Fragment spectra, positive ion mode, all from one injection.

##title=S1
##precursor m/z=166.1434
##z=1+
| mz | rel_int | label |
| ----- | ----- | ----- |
| 59.0497 | 0.289 | C3H7O+ loss of C4H13NO2 |
| 62.8882 | 0.065 |  |
| 73.0652 | 1.000 | C4H9O+ loss of C3H11NO2 |
| 87.0442 | 0.068 | C4H7O2+ loss of C3H13NO |
| 111.0206 | 0.102 |  |
| 121.9596 | 0.064 |  |
| 148.8164 | 0.075 |  |
| 149.0232 | 0.401 |  |
Annotation: Tentative composition C7H20NO3+. (p = 0.76). Elutes at 12.7 min.

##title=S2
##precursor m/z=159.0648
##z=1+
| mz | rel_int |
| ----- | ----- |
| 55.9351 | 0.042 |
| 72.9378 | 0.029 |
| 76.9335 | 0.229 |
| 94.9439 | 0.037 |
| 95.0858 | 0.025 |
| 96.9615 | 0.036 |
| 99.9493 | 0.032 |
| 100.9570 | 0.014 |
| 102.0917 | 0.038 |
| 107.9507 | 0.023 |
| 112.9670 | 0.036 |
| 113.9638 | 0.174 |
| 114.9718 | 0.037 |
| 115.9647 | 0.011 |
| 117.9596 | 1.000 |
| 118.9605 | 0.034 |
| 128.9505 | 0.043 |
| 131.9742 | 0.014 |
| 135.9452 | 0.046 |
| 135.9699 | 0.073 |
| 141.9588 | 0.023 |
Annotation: Likely inorganic or metal-containing ion. (p = 0.80). Elutes at 14.3 min.

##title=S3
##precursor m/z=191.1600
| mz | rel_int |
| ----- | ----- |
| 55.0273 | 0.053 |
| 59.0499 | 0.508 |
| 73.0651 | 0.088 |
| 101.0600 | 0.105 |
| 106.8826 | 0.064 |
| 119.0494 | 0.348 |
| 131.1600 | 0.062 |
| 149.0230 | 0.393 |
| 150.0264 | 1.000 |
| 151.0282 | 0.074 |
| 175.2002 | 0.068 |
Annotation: Formula: undetermined. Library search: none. Elutes at 12.8 min.

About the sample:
Listed for the study as a whole: Bacteria, Fungi
Mass spectrometer: Q Exactive Plus
This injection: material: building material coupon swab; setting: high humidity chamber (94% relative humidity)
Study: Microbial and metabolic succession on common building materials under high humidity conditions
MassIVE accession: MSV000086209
